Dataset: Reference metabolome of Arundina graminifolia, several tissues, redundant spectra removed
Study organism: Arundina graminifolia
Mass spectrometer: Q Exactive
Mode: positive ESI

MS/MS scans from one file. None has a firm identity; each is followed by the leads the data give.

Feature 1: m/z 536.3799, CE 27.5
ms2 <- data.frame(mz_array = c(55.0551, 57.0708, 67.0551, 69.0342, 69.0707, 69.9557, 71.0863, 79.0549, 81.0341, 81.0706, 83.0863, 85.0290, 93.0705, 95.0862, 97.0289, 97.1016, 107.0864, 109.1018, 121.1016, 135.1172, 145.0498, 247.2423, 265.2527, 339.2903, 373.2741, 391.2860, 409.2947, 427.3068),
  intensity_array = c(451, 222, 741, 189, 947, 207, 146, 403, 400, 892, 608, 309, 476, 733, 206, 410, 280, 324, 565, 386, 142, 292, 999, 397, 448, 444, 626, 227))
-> Low-mass fragments fit 145.0498 C6H9O4+, 135.1172 C10H15+, 121.1016 C9H13+, 109.1018 C8H13+, 97.1016 C7H13+, 97.0289 C5H5O2+, 95.0862 C7H11+, 93.0705 C7H9+, 85.0290 C4H5O2+, 81.0341 C5H5O+, 79.0549 C6H7+. No confident formula. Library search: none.

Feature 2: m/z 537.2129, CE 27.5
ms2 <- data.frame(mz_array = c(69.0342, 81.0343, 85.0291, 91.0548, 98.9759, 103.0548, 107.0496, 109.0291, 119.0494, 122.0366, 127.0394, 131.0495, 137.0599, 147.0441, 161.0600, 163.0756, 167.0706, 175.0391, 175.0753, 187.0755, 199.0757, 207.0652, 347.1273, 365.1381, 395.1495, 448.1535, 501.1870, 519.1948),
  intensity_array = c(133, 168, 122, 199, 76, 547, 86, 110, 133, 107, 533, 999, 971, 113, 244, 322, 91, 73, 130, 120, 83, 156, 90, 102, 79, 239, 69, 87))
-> Tentative composition C30H33O9+.
Peaks: 448.1535 C26H24O7+•; 395.1495 C23H23O6+; 207.0652 C11H11O4+; 199.0757 C13H11O2+; 187.0755 C12H11O2+; 175.0753 C11H11O2+; 175.0391 C10H7O3+; 167.0706 C9H11O3+; 163.0756 C10H11O2+; 161.0600 C10H9O2+; 147.0441 C9H7O2+; 137.0599 C8H9O2+; 131.0495 C9H7O+; 127.0394 C6H7O3+; 122.0366 C7H6O2+•; 119.0494 C8H7O+; 109.0291 C6H5O2+; 107.0496 C7H7O+; 103.0548 C8H7+; 91.0548 C7H7+; 85.0291 C4H5O2+; 81.0343 C5H5O+; 69.0342 C4H5O+

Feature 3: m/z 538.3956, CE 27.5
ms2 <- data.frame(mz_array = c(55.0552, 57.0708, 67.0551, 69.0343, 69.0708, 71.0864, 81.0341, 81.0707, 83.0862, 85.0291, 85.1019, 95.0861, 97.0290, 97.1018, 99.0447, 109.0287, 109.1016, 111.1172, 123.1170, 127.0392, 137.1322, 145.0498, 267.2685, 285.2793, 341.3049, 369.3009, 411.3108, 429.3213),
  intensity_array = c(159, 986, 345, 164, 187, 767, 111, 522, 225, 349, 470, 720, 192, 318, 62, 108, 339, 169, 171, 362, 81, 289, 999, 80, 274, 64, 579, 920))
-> Likely the lipid MGMG 18:0 (C27H52O9, [M+NH4]+).
Peaks: 429.3213 C24H45O6+; 411.3108 C24H43O5+; 341.3049 C21H41O3+; 285.2793 C18H37O2+; 267.2685 C18H35O+; 145.0498 C6H9O4+; 137.1322 C10H17+; 127.0392 C6H7O3+; 123.1170 C9H15+; 111.1172 C8H15+; 109.1016 C8H13+; 109.0287 C6H5O2+; 99.0447 C5H7O2+; 97.1018 C7H13+; 97.0290 C5H5O2+; 95.0861 C7H11+; 85.1019 C6H13+; 85.0291 C4H5O2+; 83.0862 C6H11+; 81.0707 C6H9+; 81.0341 C5H5O+; 71.0864 C5H11+; 69.0708 C5H9+; 69.0343 C4H5O+; 67.0551 C5H7+; 57.0708 C4H9+; 55.0552 C4H7+

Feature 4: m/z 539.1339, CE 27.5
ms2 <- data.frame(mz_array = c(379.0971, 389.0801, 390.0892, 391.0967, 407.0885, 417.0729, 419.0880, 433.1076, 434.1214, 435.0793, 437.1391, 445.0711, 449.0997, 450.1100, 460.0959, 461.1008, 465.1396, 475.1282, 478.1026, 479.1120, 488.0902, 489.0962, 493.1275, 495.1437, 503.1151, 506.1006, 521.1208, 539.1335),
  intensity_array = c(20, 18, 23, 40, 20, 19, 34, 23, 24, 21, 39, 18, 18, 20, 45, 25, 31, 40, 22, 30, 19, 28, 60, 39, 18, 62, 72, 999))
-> Tentative composition C31H23O9+.

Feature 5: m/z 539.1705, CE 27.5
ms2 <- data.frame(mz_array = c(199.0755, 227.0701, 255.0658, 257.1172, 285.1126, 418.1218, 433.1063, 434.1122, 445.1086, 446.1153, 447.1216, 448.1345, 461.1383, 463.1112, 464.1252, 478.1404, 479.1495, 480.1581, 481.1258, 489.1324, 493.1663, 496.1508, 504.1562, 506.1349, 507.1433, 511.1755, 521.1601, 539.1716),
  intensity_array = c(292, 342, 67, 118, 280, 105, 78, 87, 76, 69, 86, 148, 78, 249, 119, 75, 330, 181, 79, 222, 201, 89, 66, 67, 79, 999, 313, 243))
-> Tentative composition C32H27O8+.
Peaks: 539.1716 C32H27O8+ (precursor); 521.1601 C32H25O7+ (loss of H2O); 511.1755 C31H27O7+ (loss of CO); 493.1663 C31H25O6+ (loss of CH2O2); 480.1581 C30H24O6+•; 479.1495 C30H23O6+ (loss of C2H4O2); 464.1252 C29H20O6+•; 461.1383 C30H21O5+ (loss of C2H6O3); 445.1086 C29H17O5+ (loss of C3H10O3); 418.1218 C28H18O4+•; 285.1126 C17H17O4+; 257.1172 C16H17O3+; 255.0658 C15H11O4+; 227.0701 C14H11O3+; 199.0755 C13H11O2+

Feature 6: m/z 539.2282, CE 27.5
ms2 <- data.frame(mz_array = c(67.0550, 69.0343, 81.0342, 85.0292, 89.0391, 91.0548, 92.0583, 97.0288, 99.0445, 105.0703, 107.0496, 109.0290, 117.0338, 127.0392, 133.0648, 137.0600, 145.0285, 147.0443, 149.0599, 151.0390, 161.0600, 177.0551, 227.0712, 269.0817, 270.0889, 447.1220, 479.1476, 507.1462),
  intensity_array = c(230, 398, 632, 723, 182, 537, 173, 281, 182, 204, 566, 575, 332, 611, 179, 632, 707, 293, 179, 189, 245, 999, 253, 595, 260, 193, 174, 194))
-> Low-mass fragments fit 151.0390 C8H7O3+, 133.0648 C9H9O+, 127.0392 C6H7O3+, 109.0290 C6H5O2+, 107.0496 C7H7O+, 105.0703 C8H9+, 99.0445 C5H7O2+, 97.0288 C5H5O2+, 91.0548 C7H7+, 89.0391 C7H5+, 81.0342 C5H5O+. Often a marker: 91.0548 (benzyl or tropylium); isomers are possible. No confident formula. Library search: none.

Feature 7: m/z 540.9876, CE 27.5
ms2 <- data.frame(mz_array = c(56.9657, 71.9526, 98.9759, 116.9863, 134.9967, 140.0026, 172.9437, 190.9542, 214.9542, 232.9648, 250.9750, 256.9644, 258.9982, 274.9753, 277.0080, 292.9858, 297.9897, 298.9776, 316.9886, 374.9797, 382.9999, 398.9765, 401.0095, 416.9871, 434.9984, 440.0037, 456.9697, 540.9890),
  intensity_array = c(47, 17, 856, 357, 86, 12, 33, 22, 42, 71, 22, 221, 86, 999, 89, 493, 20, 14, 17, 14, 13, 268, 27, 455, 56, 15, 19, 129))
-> Likely inorganic or metal-containing ion.

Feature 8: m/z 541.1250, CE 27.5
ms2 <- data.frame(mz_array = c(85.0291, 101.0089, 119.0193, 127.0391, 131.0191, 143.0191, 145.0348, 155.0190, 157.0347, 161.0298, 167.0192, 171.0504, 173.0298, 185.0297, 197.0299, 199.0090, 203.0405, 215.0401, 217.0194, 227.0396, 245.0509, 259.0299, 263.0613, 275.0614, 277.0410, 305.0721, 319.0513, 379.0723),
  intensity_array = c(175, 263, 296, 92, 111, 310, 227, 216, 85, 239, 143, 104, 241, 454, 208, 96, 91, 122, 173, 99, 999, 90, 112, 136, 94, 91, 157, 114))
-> Losses from the precursor: C6H10O5 to 379.0723, C12H20O10 to 217.0194. Low-mass fragments fit 127.0391 C6H7O3+, 85.0291 C4H5O2+. No confident formula. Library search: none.

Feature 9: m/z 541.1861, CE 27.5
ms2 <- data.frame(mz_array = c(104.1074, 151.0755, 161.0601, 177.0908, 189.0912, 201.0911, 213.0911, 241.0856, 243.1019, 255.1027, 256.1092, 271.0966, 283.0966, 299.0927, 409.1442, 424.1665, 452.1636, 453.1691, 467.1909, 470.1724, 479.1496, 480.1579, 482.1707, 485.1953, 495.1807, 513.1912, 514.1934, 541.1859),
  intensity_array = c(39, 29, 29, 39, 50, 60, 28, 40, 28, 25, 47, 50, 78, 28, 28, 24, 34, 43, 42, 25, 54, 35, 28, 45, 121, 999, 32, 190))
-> Likely formula C32H28O8 ([M+H]+, ion C32H29O8+).
Peaks: 541.1859 C32H29O8+ (precursor); 513.1912 C31H29O7+ (loss of CO); 495.1807 C31H27O6+ (loss of CH2O2); 479.1496 C30H23O6+ (loss of C2H6O2); 283.0966 C17H15O4+; 271.0966 C16H15O4+; 241.0856 C15H13O3+; 201.0911 C13H13O2+; 189.0912 C12H13O2+

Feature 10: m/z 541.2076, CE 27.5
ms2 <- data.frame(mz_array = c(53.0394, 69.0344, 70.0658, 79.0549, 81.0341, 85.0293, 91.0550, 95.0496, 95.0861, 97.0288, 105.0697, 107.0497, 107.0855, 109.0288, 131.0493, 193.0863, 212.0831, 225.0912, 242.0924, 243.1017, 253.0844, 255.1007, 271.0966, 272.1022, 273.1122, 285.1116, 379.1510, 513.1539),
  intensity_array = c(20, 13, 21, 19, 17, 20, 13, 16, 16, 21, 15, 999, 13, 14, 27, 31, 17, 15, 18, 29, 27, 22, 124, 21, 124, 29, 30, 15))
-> Tentative composition C29H33O10+.
Peaks: 273.1122 C16H17O4+; 271.0966 C16H15O4+; 107.0497 C7H7O+

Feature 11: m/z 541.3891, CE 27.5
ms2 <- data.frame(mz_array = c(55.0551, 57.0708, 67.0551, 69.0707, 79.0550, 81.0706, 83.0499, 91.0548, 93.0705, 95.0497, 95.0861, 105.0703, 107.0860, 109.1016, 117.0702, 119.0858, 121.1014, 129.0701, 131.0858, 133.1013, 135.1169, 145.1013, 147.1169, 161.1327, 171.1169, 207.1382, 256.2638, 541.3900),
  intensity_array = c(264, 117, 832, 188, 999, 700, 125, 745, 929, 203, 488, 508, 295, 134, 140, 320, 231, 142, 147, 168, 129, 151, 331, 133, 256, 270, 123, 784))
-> Tentative composition C34H53O5+.
Peaks: 541.3900 C34H53O5+ (precursor); 207.1382 C13H19O2+; 171.1169 C13H15+; 161.1327 C12H17+; 147.1169 C11H15+; 145.1013 C11H13+; 135.1169 C10H15+; 133.1013 C10H13+; 131.0858 C10H11+; 129.0701 C10H9+; 121.1014 C9H13+; 119.0858 C9H11+; 117.0702 C9H9+; 109.1016 C8H13+; 107.0860 C8H11+; 105.0703 C8H9+; 95.0861 C7H11+; 95.0497 C6H7O+; 93.0705 C7H9+; 91.0548 C7H7+; 83.0499 C5H7O+; 81.0706 C6H9+; 79.0550 C6H7+; 69.0707 C5H9+; 67.0551 C5H7+; 57.0708 C4H9+; 55.0551 C4H7+

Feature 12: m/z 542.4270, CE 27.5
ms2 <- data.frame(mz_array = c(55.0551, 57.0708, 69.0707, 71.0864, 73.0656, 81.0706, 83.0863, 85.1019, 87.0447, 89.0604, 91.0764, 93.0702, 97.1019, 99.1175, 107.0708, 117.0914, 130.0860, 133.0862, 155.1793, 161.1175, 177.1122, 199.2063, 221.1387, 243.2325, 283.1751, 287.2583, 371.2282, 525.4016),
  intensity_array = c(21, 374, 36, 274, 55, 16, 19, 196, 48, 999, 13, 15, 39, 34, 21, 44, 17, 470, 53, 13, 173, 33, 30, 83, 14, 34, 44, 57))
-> Tentatively CCCCCCCCCCCOCCOCCOCCOCCOCCOCCOCCOCCO or a related isomer (C27H56O9, [M+NH4]+). Class: Organooxygen compounds.
Candidates for C27H56O9 [M+NH4]+, with the chance of each: CCCCCCCCCCCOCCOCCOCCOCCOCCOCCOCCOCCO: 0.60; none of these: 0.40
Peaks: 525.4016 C27H57O9+ (loss of NH3); 371.2282 C16H35O9+; 243.2325 C15H31O2+; 177.1122 C8H17O4+; 155.1793 C11H23+; 133.0862 C6H13O3+; 117.0914 C6H13O2+; 89.0604 C4H9O2+; 87.0447 C4H7O2+; 85.1019 C6H13+; 73.0656 C4H9O+; 71.0864 C5H11+; 57.0708 C4H9+

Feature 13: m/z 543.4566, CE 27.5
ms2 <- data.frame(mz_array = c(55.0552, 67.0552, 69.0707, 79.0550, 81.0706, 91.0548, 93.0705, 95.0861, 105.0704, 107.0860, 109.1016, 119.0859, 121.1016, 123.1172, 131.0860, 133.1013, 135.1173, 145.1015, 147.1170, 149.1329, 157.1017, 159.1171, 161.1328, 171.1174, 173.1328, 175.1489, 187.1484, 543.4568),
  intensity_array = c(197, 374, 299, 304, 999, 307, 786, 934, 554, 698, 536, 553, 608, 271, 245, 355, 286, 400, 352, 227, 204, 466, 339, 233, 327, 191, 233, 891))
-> Low-mass fragments fit 173.1328 C13H17+, 171.1174 C13H15+, 161.1328 C12H17+, 159.1171 C12H15+, 157.1017 C12H13+, 149.1329 C11H17+, 147.1170 C11H15+, 145.1015 C11H13+, 135.1173 C10H15+, 133.1013 C10H13+, 131.0860 C10H11+, 123.1172 C9H15+, 121.1016 C9H13+, 119.0859 C9H11+, 109.1016 C8H13+, 107.0860 C8H11+, 105.0704 C8H9+, 95.0861 C7H11+, 93.0705 C7H9+, 91.0548 C7H7+. Often a marker: 91.0548 (benzyl or tropylium); isomers are possible. No confident formula. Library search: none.

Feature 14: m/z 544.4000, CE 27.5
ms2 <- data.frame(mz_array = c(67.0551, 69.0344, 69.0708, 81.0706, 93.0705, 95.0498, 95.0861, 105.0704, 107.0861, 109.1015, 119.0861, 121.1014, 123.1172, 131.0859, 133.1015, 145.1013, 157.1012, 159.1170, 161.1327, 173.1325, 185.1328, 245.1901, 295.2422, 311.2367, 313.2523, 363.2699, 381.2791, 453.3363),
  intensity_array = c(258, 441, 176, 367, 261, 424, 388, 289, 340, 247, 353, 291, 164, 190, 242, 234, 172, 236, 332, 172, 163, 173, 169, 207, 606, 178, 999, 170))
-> Likely formula C33H50O5 ([M+NH4]+, ion C33H54NO5+).
Peaks: 453.3363 C30H45O3+ (loss of C3H9NO2); 381.2791 C26H37O2+; 295.2422 C22H31+; 245.1901 C17H25O+; 185.1328 C14H17+; 173.1325 C13H17+; 161.1327 C12H17+; 159.1170 C12H15+; 157.1012 C12H13+; 145.1013 C11H13+; 133.1015 C10H13+; 131.0859 C10H11+; 123.1172 C9H15+; 121.1014 C9H13+; 119.0861 C9H11+; 109.1015 C8H13+; 107.0861 C8H11+; 105.0704 C8H9+; 95.0861 C7H11+; 95.0498 C6H7O+; 93.0705 C7H9+; 81.0706 C6H9+; 69.0708 C5H9+; 69.0344 C4H5O+; 67.0551 C5H7+

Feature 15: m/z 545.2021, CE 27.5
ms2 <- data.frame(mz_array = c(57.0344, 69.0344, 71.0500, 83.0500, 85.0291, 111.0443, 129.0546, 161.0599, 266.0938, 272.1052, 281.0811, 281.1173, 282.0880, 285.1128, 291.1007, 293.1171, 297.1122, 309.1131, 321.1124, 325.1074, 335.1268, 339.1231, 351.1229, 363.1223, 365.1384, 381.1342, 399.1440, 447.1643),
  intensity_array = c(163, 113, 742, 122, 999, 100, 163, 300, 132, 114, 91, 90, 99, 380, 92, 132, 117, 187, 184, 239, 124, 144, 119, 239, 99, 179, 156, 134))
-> Tentative composition C28H33O11+.
Peaks: 399.1440 C22H23O7+; 381.1342 C22H21O6+; 365.1384 C22H21O5+; 351.1229 C21H19O5+; 339.1231 C20H19O5+; 325.1074 C19H17O5+; 321.1124 C20H17O4+; 309.1131 C19H17O4+; 297.1122 C18H17O4+; 293.1171 C19H17O3+; 285.1128 C17H17O4+; 281.1173 C18H17O3+; 281.0811 C17H13O4+; 272.1052 C16H16O4+•; 266.0938 C17H14O3+•; 161.0599 C10H9O2+; 129.0546 C6H9O3+; 111.0443 C6H7O2+; 85.0291 C4H5O2+; 83.0500 C5H7O+; 71.0500 C4H7O+; 69.0344 C4H5O+; 57.0344 C3H5O+

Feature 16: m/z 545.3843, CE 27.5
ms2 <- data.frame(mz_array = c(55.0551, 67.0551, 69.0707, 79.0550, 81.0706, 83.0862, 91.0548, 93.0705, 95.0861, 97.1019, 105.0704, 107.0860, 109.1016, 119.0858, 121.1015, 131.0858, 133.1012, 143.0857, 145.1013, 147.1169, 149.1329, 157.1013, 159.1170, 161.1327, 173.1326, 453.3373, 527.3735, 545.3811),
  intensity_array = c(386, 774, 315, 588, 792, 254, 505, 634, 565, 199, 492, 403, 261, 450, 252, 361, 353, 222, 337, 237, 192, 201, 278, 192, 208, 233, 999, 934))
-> Low-mass fragments fit 173.1326 C13H17+, 161.1327 C12H17+, 159.1170 C12H15+, 157.1013 C12H13+, 149.1329 C11H17+, 147.1169 C11H15+, 145.1013 C11H13+, 143.0857 C11H11+, 133.1012 C10H13+, 131.0858 C10H11+, 121.1015 C9H13+, 119.0858 C9H11+, 109.1016 C8H13+, 107.0860 C8H11+, 105.0704 C8H9+, 97.1019 C7H13+, 95.0861 C7H11+, 93.0705 C7H9+, 91.0548 C7H7+, 83.0862 C6H11+, 81.0706 C6H9+, 79.0550 C6H7+. Often a marker: 91.0548 (benzyl or tropylium); isomers are possible. No confident formula. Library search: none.

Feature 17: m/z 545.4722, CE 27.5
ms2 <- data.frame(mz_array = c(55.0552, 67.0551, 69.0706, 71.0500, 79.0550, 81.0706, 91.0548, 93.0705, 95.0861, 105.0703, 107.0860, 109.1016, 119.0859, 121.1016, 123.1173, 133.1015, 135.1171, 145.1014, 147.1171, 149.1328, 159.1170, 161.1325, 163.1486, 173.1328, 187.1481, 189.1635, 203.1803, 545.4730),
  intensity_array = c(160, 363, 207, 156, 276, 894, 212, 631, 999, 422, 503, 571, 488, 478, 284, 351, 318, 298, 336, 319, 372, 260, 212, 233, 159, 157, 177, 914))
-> Formula candidates: C39H61O+ (91% of fragment height). Assuming C39H61O+: main product ions: 203.1803 C15H23+, 189.1635 C14H21+, 187.1481 C14H19+, 173.1328 C13H17+, 163.1486 C12H19+, 161.1325 C12H17+, 159.1170 C12H15+, 149.1328 C11H17+, 147.1171 C11H15+, 145.1014 C11H13+, 135.1171 C10H15+, 133.1015 C10H13+, 123.1173 C9H15+, 121.1016 C9H13+, 119.0859 C9H11+, 109.1016 C8H13+, 107.0860 C8H11+, 105.0703 C8H9+, 95.0861 C7H11+, 93.0705 C7H9+, 91.0548 C7H7+, 81.0706 C6H9+, 79.0550 C6H7+, 71.0500 C4H7O+, 69.0706 C5H9+, 67.0551 C5H7+, 55.0552 C4H7+. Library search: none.

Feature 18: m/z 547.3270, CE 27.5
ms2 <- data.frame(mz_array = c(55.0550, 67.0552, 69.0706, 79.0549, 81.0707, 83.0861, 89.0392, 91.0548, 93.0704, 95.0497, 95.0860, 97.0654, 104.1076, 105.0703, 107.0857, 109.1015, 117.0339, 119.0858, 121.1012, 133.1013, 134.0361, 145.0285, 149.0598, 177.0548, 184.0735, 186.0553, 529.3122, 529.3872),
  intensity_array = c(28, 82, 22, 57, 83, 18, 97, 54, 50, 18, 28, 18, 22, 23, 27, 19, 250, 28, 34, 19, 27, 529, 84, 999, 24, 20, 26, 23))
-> Tentative composition C31H47O8+.
Peaks: 177.0548 C10H9O3+; 149.0598 C9H9O2+; 145.0285 C9H5O2+; 117.0339 C8H5O+; 93.0704 C7H9+; 91.0548 C7H7+; 89.0392 C7H5+; 81.0707 C6H9+; 79.0549 C6H7+; 67.0552 C5H7+

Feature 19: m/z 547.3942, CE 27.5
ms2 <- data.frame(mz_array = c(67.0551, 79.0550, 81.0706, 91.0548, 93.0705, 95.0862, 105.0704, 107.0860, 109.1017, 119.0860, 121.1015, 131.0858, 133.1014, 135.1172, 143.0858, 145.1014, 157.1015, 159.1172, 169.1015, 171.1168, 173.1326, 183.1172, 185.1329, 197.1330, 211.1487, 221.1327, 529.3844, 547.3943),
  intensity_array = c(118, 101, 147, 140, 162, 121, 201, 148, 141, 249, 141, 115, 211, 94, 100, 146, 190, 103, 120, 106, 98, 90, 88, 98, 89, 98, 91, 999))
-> Losses from the precursor: H2O to 529.3844. Formula candidates: C40H51O+ (91% of fragment height); C28H55N2O8+ (91% of fragment height). Assuming C40H51O+: fragment formulas: 529.3844 C40H49+, 221.1327 C17H17+, 211.1487 C16H19+, 197.1330 C15H17+, 185.1329 C14H17+, 183.1172 C14H15+, 173.1326 C13H17+, 171.1168 C13H15+, 169.1015 C13H13+, 159.1172 C12H15+, 157.1015 C12H13+, 145.1014 C11H13+, 143.0858 C11H11+, 135.1172 C10H15+, 133.1014 C10H13+, 131.0858 C10H11+, 121.1015 C9H13+, 119.0860 C9H11+, 109.1017 C8H13+, 107.0860 C8H11+, 105.0704 C8H9+, 95.0862 C7H11+, 93.0705 C7H9+, 91.0548 C7H7+, 81.0706 C6H9+, 79.0550 C6H7+, 67.0551 C5H7+. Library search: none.
